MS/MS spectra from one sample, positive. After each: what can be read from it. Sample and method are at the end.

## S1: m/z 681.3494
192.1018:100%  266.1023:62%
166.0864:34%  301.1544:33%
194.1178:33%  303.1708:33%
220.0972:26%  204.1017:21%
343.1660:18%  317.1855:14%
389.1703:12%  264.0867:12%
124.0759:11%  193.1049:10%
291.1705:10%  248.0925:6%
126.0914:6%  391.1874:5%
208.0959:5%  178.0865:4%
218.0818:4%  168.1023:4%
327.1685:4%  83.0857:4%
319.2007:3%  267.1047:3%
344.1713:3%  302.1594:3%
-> Small ions: 126.0914 C7H12NO+, 124.0759 C7H10NO+. No confident formula. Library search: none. Eluted at 4.2 min.

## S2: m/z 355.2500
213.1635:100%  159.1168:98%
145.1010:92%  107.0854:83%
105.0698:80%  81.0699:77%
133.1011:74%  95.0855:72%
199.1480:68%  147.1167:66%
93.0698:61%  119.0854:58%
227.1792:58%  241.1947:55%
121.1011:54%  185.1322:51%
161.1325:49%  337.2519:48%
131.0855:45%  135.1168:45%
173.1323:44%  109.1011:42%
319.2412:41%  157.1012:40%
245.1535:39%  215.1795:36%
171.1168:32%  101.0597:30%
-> Small ions: 161.1325 C12H17+, 147.1167 C11H15+, 145.1010 C11H13+, 135.1168 C10H15+, 133.1011 C10H13+, 131.0855 C10H11+, 121.1011 C9H13+, 119.0854 C9H11+, 109.1011 C8H13+, 107.0854 C8H11+, 105.0698 C8H9+, 101.0597 C5H9O2+, 95.0855 C7H11+, 93.0698 C7H9+, 81.0699 C6H9+. Candidate ion formulas, none certain: C19H36N2O2P+, score 0.12. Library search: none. Eluted at 4.4 min.

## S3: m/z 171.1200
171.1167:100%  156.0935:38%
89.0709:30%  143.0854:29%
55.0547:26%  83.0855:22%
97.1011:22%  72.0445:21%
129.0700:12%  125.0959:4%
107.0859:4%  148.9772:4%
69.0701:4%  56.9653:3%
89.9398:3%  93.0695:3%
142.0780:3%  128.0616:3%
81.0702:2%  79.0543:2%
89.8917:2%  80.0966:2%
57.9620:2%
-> Small ions: 97.1011 C7H13+, 89.0709 C3H9N2O+, 83.0855 C6H11+, 81.0702 C6H9+, 69.0701 C5H9+, 55.0547 C4H7+. No confident formula. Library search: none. Eluted at 4.4 min.

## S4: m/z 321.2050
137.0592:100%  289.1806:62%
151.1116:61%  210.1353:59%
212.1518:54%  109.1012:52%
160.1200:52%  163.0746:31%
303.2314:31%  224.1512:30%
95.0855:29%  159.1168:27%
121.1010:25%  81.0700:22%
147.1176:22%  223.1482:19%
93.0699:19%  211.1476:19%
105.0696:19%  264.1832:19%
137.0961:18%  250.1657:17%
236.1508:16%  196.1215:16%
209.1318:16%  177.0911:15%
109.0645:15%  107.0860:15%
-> Best ion formula, uncertain: C19H29O4+. (p = 0.80). Eluted at 4.5 min.
Peak assignments: m/z 289.1806 C18H25O3+; m/z 223.1482 C17H19+; m/z 211.1476 C16H19+; m/z 209.1318 C16H17+; m/z 177.0911 C11H13O2+; m/z 163.0746 C10H11O2+; m/z 159.1168 C12H15+; m/z 151.1116 C10H15O+; m/z 147.1176 C11H15+; m/z 137.0961 C9H13O+; m/z 137.0592 C8H9O2+; m/z 121.1010 C9H13+; m/z 109.1012 C8H13+; m/z 109.0645 C7H9O+; m/z 107.0860 C8H11+; m/z 105.0696 C8H9+; m/z 95.0855 C7H11+; m/z 93.0699 C7H9+; m/z 81.0700 C6H9+

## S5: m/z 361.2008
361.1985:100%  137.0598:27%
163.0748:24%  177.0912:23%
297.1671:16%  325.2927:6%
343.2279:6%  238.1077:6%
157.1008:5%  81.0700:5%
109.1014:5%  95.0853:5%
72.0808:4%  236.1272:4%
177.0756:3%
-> Small ions: 157.1008 C12H13+, 109.1014 C8H13+, 95.0853 C7H11+, 81.0700 C6H9+, 72.0808 C4H10N+. No confident formula. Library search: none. Eluted at 4.7 min.

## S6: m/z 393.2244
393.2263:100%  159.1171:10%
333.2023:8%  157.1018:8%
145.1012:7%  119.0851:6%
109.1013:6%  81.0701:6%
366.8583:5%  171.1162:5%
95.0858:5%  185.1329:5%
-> Best ion formula, uncertain: C20H34NaO6+. (p = 0.85). Eluted at 4.7 min.
Peak assignments: m/z 393.2263 C20H34NaO6+ precursor; m/z 333.2023 C18H30NaO4+; m/z 185.1329 C14H17+; m/z 171.1162 C13H15+; m/z 159.1171 C12H15+; m/z 157.1018 C12H13+; m/z 145.1012 C11H13+; m/z 119.0851 C9H11+; m/z 109.1013 C8H13+; m/z 95.0858 C7H11+; m/z 81.0701 C6H9+

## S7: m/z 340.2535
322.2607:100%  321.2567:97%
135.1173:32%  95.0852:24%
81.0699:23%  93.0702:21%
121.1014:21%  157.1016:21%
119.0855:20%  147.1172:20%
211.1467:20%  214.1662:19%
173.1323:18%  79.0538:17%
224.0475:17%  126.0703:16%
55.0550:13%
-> Small ions: 147.1172 C11H15+, 135.1173 C10H15+, 121.1014 C9H13+, 119.0855 C9H11+, 95.0852 C7H11+, 93.0702 C7H9+, 81.0699 C6H9+, 79.0538 C6H7+. No confident formula. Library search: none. Eluted at 5.2 min.

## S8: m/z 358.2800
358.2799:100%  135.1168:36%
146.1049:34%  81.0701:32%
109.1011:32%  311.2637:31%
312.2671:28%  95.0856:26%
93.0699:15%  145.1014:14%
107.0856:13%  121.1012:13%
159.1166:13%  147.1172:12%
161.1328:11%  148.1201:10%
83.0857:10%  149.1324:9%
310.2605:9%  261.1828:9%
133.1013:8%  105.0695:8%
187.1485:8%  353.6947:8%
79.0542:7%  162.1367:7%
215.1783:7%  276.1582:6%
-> Small ions: 149.1324 C11H17+, 147.1172 C11H15+, 145.1014 C11H13+, 135.1168 C10H15+, 133.1013 C10H13+, 121.1012 C9H13+, 109.1011 C8H13+, 107.0856 C8H11+, 105.0695 C8H9+, 95.0856 C7H11+, 93.0699 C7H9+, 83.0857 C6H11+, 81.0701 C6H9+, 79.0542 C6H7+. No confident formula. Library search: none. Eluted at 5.4 min.

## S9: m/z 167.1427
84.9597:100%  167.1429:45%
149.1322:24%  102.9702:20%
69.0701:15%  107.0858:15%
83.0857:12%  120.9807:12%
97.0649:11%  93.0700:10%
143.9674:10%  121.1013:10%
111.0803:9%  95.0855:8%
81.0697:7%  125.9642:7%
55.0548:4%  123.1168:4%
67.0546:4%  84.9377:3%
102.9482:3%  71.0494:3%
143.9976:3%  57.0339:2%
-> Composition C11H19O+; not identified further. Much of the strong signal is not assigned to this ion. Eluted at 5.4 min.

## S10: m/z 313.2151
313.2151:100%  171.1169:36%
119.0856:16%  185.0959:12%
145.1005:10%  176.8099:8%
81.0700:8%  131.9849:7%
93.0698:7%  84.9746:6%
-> Best ion formula, uncertain: C21H29O2+. (p = 0.84). Eluted at 5.8 min.
Peak assignments: m/z 313.2151 C21H29O2+ precursor; m/z 185.0959 C13H13O+; m/z 171.1169 C13H15+; m/z 145.1005 C11H13+; m/z 119.0856 C9H11+; m/z 93.0698 C7H9+; m/z 81.0700 C6H9+
Possible structures for C21H28O2 [M+H]+ (probability): 0.36 C#CC1(O)CCC2C3CCC4=CC(O)C=CC4(C)C3CCC21C; 0.11 C#CC1(O)CCC2C3C=CC4CC(O)C=CC4(C)C3CCC21C; 0.08 COC1=CC2=CCC3C(=CCC4(C)C(=O)C(C)CC34)C2(C)CC1; 0.45 something else

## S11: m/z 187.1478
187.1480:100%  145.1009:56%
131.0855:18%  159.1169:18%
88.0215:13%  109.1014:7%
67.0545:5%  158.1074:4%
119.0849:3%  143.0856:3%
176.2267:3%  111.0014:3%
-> Composition C14H19+; not identified further. A better scan would help confirm this. (p = 0.97). Eluted at 5.8 min.
Peak assignments: m/z 187.1480 C14H19+ precursor; m/z 159.1169 C12H15+; m/z 145.1009 C11H13+; m/z 143.0856 C11H11+; m/z 131.0855 C10H11+; m/z 119.0849 C9H11+; m/z 109.1014 C8H13+; m/z 67.0545 C5H7+

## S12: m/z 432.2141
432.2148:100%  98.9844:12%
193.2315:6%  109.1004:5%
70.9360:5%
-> Likely formula C25H31NO4 ([M+Na]+, ion C25H31NNaO4+). Another ion of the same compound would help confirm this. (p = 0.85). Eluted at 6.1 min.
Peak assignments: m/z 432.2148 C25H31NNaO4+ precursor; m/z 109.1004 C8H13+

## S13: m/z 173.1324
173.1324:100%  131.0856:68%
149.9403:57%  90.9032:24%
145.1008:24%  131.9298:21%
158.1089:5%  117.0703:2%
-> Composition C13H17+; not identified further. Eluted at 7.0 min.

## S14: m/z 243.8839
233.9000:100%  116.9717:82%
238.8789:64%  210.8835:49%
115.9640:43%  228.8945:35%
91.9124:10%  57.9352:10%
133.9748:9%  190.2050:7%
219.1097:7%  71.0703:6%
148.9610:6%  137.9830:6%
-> Likely inorganic or metal-containing ion. (p = 0.80). Eluted at 11.9 min.

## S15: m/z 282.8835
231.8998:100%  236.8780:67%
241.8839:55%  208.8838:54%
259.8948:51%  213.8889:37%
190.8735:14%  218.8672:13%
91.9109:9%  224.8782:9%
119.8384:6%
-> Likely inorganic or metal-containing ion. (p = 0.80). Eluted at 12.0 min.

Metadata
Organism: Mus musculus
Acquired on: Q Exactive
This injection: latitude and longitude as deposited: 40.10 N, 107.25 W; treatment: vehicle (borate-buffered saline); material: feces; strain: C57BL/6N; setting: chronic disruption of rhythms; time: day 48; method: C18 reverse phase, positive mode, Q Exactive; social defeat: SHC
Project: ONR Primary - Stool
Tags: GNPS, stool, sleep, metabolomics
